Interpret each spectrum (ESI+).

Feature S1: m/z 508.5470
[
• Mz 508.547 Int 100 precursor
• Mz 506.531 Int 1
• Mz 340.358 Int 1
• Mz 285.300 Int 2
• Mz 284.297 Int 10 C18H38NO+
• Mz 257.268 Int 2
• Mz 256.266 Int 17 C16H34NO+
• Mz 116.110 Int 1
• Mz 102.093 Int 4
• Mz 97.104 Int 1
• Mz 95.087 Int 1 C7H11+
• Mz 88.078 Int 7
• Mz 85.103 Int 1 C6H13+
• Mz 83.087 Int 1
]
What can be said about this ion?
[M+H]+ of C34H69NO; a weak lead is N-octadecylhexadecanamide, CCCCCCCCCCCCCCCCCCNC(=O)CCCCCCCCCCCCCCC or something close to it. Likely class: Fatty Acyls. Confidence 0.51. Retention time: 7.4 min.
Ranked candidates for C34H69NO [M+H]+: N-octadecylhexadecanamide, CCCCCCCCCCCCCCCCCCNC(=O)CCCCCCCCCCCCCCC 51%; N-hexadecyloctadecanamide, CCCCCCCCCCCCCCCCCC(=O)NCCCCCCCCCCCCCCCC 10%; not listed 39%

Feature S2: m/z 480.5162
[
• Mz 480.515 Int 100 precursor
• Mz 437.997 Int 1
• Mz 284.291 Int 2
• Mz 270.273 Int 1
• Mz 257.268 Int 1
• Mz 256.264 Int 17 C16H34NO+
• Mz 229.222 Int 1
• Mz 228.236 Int 5
• Mz 121.105 Int 1
• Mz 116.110 Int 3
• Mz 107.086 Int 1 C8H11+
• Mz 100.080 Int 1
• Mz 98.988 Int 1
• Mz 88.080 Int 6
• Mz 85.102 Int 5 C6H13+
• Mz 84.085 Int 1
• Mz 83.093 Int 2
• Mz 81.071 Int 2 C6H9+
]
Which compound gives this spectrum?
Ion C32H66NO+, likely [M+H]+ of C32H65NO; structure open. Confidence 0.74. Retention time: 7.4 min.
Ranked candidates for C32H65NO [M+H]+: N-hexadecylhexadecanamide, CCCCCCCCCCCCCCCCNC(=O)CCCCCCCCCCCCCCC 39%; N-octadecyltetradecanamide, CCCCCCCCCCCCCCCCCCNC(=O)CCCCCCCCCCCCC 9%; not listed 52%

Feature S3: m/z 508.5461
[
• Mz 508.546 Int 100 precursor
• Mz 506.528 Int 1
• Mz 326.341 Int 1
• Mz 312.324 Int 1
• Mz 285.299 Int 3
• Mz 284.297 Int 12 C18H38NO+
• Mz 257.269 Int 3
• Mz 256.266 Int 16 C16H34NO+
• Mz 130.127 Int 1
• Mz 116.109 Int 2
• Mz 102.093 Int 4 C5H12NO+
• Mz 97.103 Int 1 C7H13+
• Mz 89.081 Int 1
• Mz 88.078 Int 8
• Mz 85.103 Int 2 C6H13+
• Mz 83.088 Int 1
• Mz 81.072 Int 1
]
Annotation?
[M+H]+ of C34H69NO; a weak lead is N-octadecylhexadecanamide, CCCCCCCCCCCCCCCCCCNC(=O)CCCCCCCCCCCCCCC or something close to it. Likely class: Fatty Acyls. Confidence 0.51. Retention time: 7.4 min.
Ranked candidates for C34H69NO [M+H]+: N-octadecylhexadecanamide, CCCCCCCCCCCCCCCCCCNC(=O)CCCCCCCCCCCCCCC 51%; N-hexadecyloctadecanamide, CCCCCCCCCCCCCCCCCC(=O)NCCCCCCCCCCCCCCCC 10%; not listed 39%

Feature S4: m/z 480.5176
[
• Mz 480.515 Int 100 precursor
• Mz 436.493 Int 1 C30H62N+ (C2H4O lost)
• Mz 336.732 Int 1
• Mz 285.297 Int 2
• Mz 257.263 Int 2
• Mz 256.266 Int 11 C16H34NO+
• Mz 238.252 Int 2 C16H32N+
• Mz 228.235 Int 5 C14H30NO+
• Mz 148.095 Int 2
• Mz 116.108 Int 6 C6H14NO+
• Mz 102.092 Int 3 C5H12NO+
• Mz 100.078 Int 2
• Mz 97.102 Int 2 C7H13+
• Mz 95.086 Int 2 C7H11+
• Mz 88.077 Int 7 C4H10NO+
• Mz 86.094 Int 1
• Mz 85.105 Int 2
• Mz 84.082 Int 5 C5H10N+
]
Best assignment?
Ion C32H66NO+, likely [M+H]+ of C32H65NO; structure open. This scan alone may not settle the call. Confidence 0.72. Retention time: 7.4 min.
Ranked candidates for C32H65NO [M+H]+: N-hexadecylhexadecanamide, CCCCCCCCCCCCCCCCNC(=O)CCCCCCCCCCCCCCC 28%; N-octadecyltetradecanamide, CCCCCCCCCCCCCCCCCCNC(=O)CCCCCCCCCCCCC 18%; not listed 54%

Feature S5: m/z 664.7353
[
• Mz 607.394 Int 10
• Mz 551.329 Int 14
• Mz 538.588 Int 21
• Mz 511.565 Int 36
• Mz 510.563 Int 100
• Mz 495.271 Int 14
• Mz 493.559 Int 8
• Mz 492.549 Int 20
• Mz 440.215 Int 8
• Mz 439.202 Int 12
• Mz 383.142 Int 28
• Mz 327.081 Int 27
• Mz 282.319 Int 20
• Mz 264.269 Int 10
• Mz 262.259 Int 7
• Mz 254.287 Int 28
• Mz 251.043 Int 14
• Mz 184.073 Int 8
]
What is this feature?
No annotation. Retention time: 7.5 min.

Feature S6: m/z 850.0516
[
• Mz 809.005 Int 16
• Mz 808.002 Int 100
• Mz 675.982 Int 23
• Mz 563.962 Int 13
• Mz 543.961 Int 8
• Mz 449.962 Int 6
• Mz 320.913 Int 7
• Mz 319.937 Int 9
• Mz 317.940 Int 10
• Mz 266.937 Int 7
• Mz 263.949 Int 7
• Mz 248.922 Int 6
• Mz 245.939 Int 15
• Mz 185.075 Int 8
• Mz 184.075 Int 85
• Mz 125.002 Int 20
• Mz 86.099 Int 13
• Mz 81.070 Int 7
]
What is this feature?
Mass differences fit C3H6 to 808.002. Fragments with one fitting formula: 81.070 C6H9+. Retention time: 7.5 min.

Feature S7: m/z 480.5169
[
• Mz 480.515 Int 100 precursor
• Mz 284.298 Int 5 C18H38NO+ (C14H28 lost)
• Mz 257.268 Int 3
• Mz 256.264 Int 14 C16H34NO+
• Mz 229.241 Int 3
• Mz 228.234 Int 5 C14H30NO+
• Mz 224.238 Int 2 C15H30N+
• Mz 212.236 Int 2 C14H30N+
• Mz 185.117 Int 2
• Mz 172.169 Int 2 C10H22NO+
• Mz 141.962 Int 2
• Mz 130.130 Int 2
• Mz 116.968 Int 2
• Mz 102.094 Int 3
• Mz 95.087 Int 2 C7H11+
• Mz 88.076 Int 10 C4H10NO+
• Mz 85.102 Int 3 C6H13+
• Mz 84.084 Int 6
]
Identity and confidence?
Ion C32H66NO+, likely [M+H]+ of C32H65NO; structure open. Likely class: Fatty Acyls. This scan alone may not settle the call. Confidence 0.92. Retention time: 7.5 min.
Ranked candidates for C32H65NO [M+H]+: N-hexadecylhexadecanamide, CCCCCCCCCCCCCCCCNC(=O)CCCCCCCCCCCCCCC 30%; N-octadecyltetradecanamide, CCCCCCCCCCCCCCCCCCNC(=O)CCCCCCCCCCCCC 26%; N-tetradecyloctadecanamide, CCCCCCCCCCCCCCCCCC(=O)NCCCCCCCCCCCCCC 3%; not listed 41%

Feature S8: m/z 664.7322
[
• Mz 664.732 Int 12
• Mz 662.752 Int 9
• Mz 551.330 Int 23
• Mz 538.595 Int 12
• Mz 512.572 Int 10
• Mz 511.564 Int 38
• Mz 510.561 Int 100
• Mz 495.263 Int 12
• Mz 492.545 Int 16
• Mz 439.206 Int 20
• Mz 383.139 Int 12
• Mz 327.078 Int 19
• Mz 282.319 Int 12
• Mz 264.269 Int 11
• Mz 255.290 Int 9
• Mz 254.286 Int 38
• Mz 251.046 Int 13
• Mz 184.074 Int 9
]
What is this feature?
No confident match or formula. Retention time: 7.5 min.

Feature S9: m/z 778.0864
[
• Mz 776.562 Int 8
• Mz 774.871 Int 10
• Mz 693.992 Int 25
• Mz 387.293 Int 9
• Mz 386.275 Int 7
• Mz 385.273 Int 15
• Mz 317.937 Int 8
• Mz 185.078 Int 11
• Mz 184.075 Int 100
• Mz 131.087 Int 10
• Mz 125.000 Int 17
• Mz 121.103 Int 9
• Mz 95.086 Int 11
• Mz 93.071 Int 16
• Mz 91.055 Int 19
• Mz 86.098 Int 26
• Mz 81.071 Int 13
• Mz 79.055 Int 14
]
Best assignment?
Fragments with one fitting formula: 131.087 C10H11+, 121.103 C9H13+, 95.086 C7H11+, 93.071 C7H9+, 91.055 C7H7+, 86.098 C5H12N+, 81.071 C6H9+, 79.055 C6H7+. Often a marker: 91.055 (benzyl or tropylium); isomers are possible. Retention time: 7.5 min.

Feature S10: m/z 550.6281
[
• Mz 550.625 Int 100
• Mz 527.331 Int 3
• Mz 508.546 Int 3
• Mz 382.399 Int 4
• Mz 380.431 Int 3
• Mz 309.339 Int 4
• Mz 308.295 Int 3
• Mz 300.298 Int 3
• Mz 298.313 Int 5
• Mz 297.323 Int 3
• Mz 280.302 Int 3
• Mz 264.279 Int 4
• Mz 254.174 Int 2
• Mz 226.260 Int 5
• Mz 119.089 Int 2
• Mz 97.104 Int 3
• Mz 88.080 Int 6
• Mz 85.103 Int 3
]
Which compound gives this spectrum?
Tentative composition C38H80N+. Retention time: 7.5 min.

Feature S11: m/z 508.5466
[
• Mz 508.547 Int 100 precursor
• Mz 506.532 Int 1
• Mz 354.374 Int 1
• Mz 285.300 Int 3
• Mz 284.297 Int 12 C18H38NO+
• Mz 257.266 Int 3
• Mz 256.265 Int 22 C16H34NO+
• Mz 186.187 Int 1 C11H24NO+
• Mz 144.140 Int 1 C8H18NO+
• Mz 116.108 Int 3 C6H14NO+
• Mz 102.093 Int 5 C5H12NO+
• Mz 100.077 Int 1
• Mz 97.103 Int 1
• Mz 95.087 Int 1 C7H11+
• Mz 88.077 Int 10 C4H10NO+
• Mz 85.102 Int 1 C6H13+
• Mz 83.088 Int 2
• Mz 81.073 Int 1
]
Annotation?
[M+H]+ of C34H69NO; a weak lead is N-octadecylhexadecanamide, CCCCCCCCCCCCCCCCCCNC(=O)CCCCCCCCCCCCCCC or something close to it. Confidence 0.51. Retention time: 7.5 min.
Ranked candidates for C34H69NO [M+H]+: N-octadecylhexadecanamide, CCCCCCCCCCCCCCCCCCNC(=O)CCCCCCCCCCCCCCC 51%; N-hexadecyloctadecanamide, CCCCCCCCCCCCCCCCCC(=O)NCCCCCCCCCCCCCCCC 10%; not listed 39%

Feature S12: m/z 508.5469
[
• Mz 508.546 Int 100
• Mz 506.542 Int 1
• Mz 326.346 Int 1 C21H44NO+ (C13H26 lost)
• Mz 312.327 Int 1
• Mz 285.300 Int 2
• Mz 284.296 Int 12 C18H38NO+
• Mz 257.271 Int 3
• Mz 256.266 Int 21 C16H34NO+
• Mz 186.187 Int 1 C11H24NO+
• Mz 116.108 Int 2 C6H14NO+
• Mz 102.093 Int 5 C5H12NO+
• Mz 100.078 Int 1
• Mz 97.103 Int 1 C7H13+
• Mz 95.087 Int 1 C7H11+
• Mz 89.081 Int 1
• Mz 88.077 Int 14 C4H10NO+
• Mz 85.103 Int 2
• Mz 83.087 Int 2
]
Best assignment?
[M+H]+ of C34H69NO; a weak lead is N-octadecylhexadecanamide, CCCCCCCCCCCCCCCCCCNC(=O)CCCCCCCCCCCCCCC or something close to it. Confidence 0.51. Retention time: 7.6 min.
Ranked candidates for C34H69NO [M+H]+: N-octadecylhexadecanamide, CCCCCCCCCCCCCCCCCCNC(=O)CCCCCCCCCCCCCCC 51%; N-hexadecyloctadecanamide, CCCCCCCCCCCCCCCCCC(=O)NCCCCCCCCCCCCCCCC 10%; not listed 39%

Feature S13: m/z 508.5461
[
• Mz 508.546 Int 100 precursor
• Mz 506.534 Int 1
• Mz 312.325 Int 1
• Mz 285.303 Int 2
• Mz 284.296 Int 13 C18H38NO+
• Mz 257.267 Int 2
• Mz 256.265 Int 22 C16H34NO+
• Mz 131.128 Int 1
• Mz 130.123 Int 1
• Mz 116.109 Int 2 C6H14NO+
• Mz 114.092 Int 1 C6H12NO+
• Mz 102.093 Int 6 C5H12NO+
• Mz 100.077 Int 1
• Mz 97.103 Int 2
• Mz 88.077 Int 12 C4H10NO+
• Mz 85.104 Int 2
• Mz 83.087 Int 2 C6H11+
• Mz 81.073 Int 1
]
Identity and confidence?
[M+H]+ of C34H69NO; a weak lead is N-octadecylhexadecanamide, CCCCCCCCCCCCCCCCCCNC(=O)CCCCCCCCCCCCCCC or something close to it. Confidence 0.51. Retention time: 7.6 min.
Ranked candidates for C34H69NO [M+H]+: N-octadecylhexadecanamide, CCCCCCCCCCCCCCCCCCNC(=O)CCCCCCCCCCCCCCC 51%; N-hexadecyloctadecanamide, CCCCCCCCCCCCCCCCCC(=O)NCCCCCCCCCCCCCCCC 10%; not listed 39%

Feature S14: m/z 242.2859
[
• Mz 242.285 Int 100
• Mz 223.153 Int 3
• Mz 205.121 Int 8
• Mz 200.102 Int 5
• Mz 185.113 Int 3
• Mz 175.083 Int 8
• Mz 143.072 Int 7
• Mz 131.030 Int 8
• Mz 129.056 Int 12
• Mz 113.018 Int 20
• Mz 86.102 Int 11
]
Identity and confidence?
Tentative composition C16H36N+. This scan alone may not settle the call. Retention time: 7.6 min.

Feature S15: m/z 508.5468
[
• Mz 508.546 Int 100 precursor
• Mz 506.532 Int 2
• Mz 505.519 Int 1
• Mz 340.361 Int 1
• Mz 312.327 Int 1
• Mz 285.300 Int 2
• Mz 284.297 Int 9 C18H38NO+
• Mz 257.269 Int 2
• Mz 256.265 Int 17 C16H34NO+
• Mz 200.205 Int 1
• Mz 144.139 Int 1
• Mz 116.107 Int 1 C6H14NO+
• Mz 102.092 Int 4 C5H12NO+
• Mz 100.078 Int 1
• Mz 88.078 Int 5 C4H10NO+
• Mz 85.103 Int 2
• Mz 83.088 Int 1
• Mz 81.071 Int 1 C6H9+
]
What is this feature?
[M+H]+ of C34H69NO; a weak lead is N-octadecylhexadecanamide, CCCCCCCCCCCCCCCCCCNC(=O)CCCCCCCCCCCCCCC or something close to it. Confidence 0.51. Retention time: 7.6 min.
Ranked candidates for C34H69NO [M+H]+: N-octadecylhexadecanamide, CCCCCCCCCCCCCCCCCCNC(=O)CCCCCCCCCCCCCCC 51%; N-hexadecyloctadecanamide, CCCCCCCCCCCCCCCCCC(=O)NCCCCCCCCCCCCCCCC 10%; not listed 39%

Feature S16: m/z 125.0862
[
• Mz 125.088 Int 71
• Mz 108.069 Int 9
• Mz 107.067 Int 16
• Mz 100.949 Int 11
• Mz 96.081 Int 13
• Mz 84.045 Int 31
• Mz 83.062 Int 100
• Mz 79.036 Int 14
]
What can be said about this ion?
Fragments with one fitting formula: 84.045 C4H6NO+. Often a marker: 84.045 (glutamate or glutamine fragment); isomers are possible. Retention time: 7.6 min.

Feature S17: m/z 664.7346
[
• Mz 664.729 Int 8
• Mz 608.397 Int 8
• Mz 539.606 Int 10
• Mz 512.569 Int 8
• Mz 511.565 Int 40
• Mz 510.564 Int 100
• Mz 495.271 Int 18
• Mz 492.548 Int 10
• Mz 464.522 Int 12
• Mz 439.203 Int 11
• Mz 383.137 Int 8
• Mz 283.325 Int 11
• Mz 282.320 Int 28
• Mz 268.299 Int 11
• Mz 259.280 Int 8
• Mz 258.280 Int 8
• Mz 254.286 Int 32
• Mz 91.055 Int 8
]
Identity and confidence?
Fragments with one fitting formula: 91.055 C7H7+. Retention time: 7.6 min.

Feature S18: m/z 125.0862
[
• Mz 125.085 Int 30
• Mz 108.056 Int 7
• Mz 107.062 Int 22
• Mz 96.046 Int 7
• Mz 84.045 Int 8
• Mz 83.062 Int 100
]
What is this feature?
Fragments with one fitting formula: 96.046 C5H6NO+. Retention time: 7.6 min.

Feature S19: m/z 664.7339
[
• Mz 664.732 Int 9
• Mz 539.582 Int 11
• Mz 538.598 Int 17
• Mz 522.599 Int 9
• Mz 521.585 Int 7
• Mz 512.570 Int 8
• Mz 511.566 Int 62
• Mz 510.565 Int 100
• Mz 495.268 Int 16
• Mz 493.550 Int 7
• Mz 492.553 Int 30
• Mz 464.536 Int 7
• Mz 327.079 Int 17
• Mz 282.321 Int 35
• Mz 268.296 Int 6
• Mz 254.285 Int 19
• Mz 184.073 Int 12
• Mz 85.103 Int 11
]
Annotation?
Fragments with one fitting formula: 85.103 C6H13+. Retention time: 7.6 min.

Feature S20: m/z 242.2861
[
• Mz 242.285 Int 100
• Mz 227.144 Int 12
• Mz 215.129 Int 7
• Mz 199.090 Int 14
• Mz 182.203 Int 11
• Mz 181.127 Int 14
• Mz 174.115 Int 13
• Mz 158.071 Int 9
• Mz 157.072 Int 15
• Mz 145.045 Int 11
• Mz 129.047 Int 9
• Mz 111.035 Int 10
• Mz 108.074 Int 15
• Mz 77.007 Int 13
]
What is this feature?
Tentative composition C16H36N+. This scan alone may not settle the call. Retention time: 7.6 min.

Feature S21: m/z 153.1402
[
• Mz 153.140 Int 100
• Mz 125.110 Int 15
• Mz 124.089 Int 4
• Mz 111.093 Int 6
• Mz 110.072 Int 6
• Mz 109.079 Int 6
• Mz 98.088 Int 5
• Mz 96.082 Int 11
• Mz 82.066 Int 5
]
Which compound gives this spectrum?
The ion is C9H17N2+. This scan alone may not settle the call. Retention time: 7.7 min.

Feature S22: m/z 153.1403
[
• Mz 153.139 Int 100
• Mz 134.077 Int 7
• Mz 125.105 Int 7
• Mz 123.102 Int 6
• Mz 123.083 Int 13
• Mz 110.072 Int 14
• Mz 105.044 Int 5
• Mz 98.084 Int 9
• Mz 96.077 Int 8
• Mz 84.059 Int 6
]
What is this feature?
The ion is C9H17N2+. This scan alone may not settle the call. Retention time: 7.7 min.

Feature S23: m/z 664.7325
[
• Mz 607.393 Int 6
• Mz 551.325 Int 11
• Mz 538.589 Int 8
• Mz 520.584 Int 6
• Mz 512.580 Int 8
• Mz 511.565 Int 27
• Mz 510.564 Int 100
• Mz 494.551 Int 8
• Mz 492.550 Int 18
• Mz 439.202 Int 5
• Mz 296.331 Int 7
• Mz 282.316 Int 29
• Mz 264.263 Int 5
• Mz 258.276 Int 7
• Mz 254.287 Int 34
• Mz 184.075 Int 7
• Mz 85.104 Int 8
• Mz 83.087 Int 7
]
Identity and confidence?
Ranked ion formulas (unconfirmed): C45H94NO+ (55% of fragment height). If right, neutral C45H90O, [M+NH4]+. Assuming C45H94NO+: main product ions: 538.589 C36H76NO+, 520.584 C36H74N+, 510.564 C34H72NO+, 492.550 C34H70N+, 296.331 C20H42N+, 282.316 C19H40N+, 254.287 C17H36N+, 83.087 C6H11+. Retention time: 7.7 min.

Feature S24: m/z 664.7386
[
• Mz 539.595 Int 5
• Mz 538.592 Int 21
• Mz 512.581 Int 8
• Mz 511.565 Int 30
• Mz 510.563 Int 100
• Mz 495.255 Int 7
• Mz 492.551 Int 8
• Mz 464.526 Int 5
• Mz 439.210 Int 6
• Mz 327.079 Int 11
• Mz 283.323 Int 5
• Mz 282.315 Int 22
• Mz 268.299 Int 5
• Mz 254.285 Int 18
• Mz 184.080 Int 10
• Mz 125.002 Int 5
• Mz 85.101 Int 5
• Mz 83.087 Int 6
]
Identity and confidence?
Fragments with one fitting formula: 85.101 C6H13+, 83.087 C6H11+. Retention time: 7.7 min.

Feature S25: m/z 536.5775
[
• Mz 536.578 Int 100 precursor
• Mz 534.564 Int 10
• Mz 533.550 Int 9
• Mz 299.310 Int 2
• Mz 285.299 Int 7
• Mz 284.297 Int 33 C18H38NO+
• Mz 283.282 Int 5
• Mz 282.281 Int 24 C18H36NO+
• Mz 281.287 Int 3 C19H37O+
• Mz 186.191 Int 2
• Mz 116.112 Int 2
• Mz 102.093 Int 6
• Mz 95.087 Int 4 C7H11+
• Mz 88.079 Int 8
• Mz 86.061 Int 2 C4H8NO+
• Mz 85.103 Int 3
• Mz 83.087 Int 6 C6H11+
• Mz 81.072 Int 2
]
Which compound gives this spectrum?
[M+H]+ of C36H73NO; a weak lead is N-octadecyloctadecanamide, CCCCCCCCCCCCCCCCCCNC(=O)CCCCCCCCCCCCCCCCC or something close to it. Likely class: Fatty Acyls. Confidence 0.50. Retention time: 7.8 min.
Ranked candidates for C36H73NO [M+H]+: N-octadecyloctadecanamide, CCCCCCCCCCCCCCCCCCNC(=O)CCCCCCCCCCCCCCCCC 50%; 16-methyl-N-(16-methylheptadecyl)heptadecanamide, CC(C)CCCCCCCCCCCCCCCNC(=O)CCCCCCCCCCCCCCC(C)C 5%; not listed 45%

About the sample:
Sample origin: Mus musculus
Acquired on: maXis
Preparation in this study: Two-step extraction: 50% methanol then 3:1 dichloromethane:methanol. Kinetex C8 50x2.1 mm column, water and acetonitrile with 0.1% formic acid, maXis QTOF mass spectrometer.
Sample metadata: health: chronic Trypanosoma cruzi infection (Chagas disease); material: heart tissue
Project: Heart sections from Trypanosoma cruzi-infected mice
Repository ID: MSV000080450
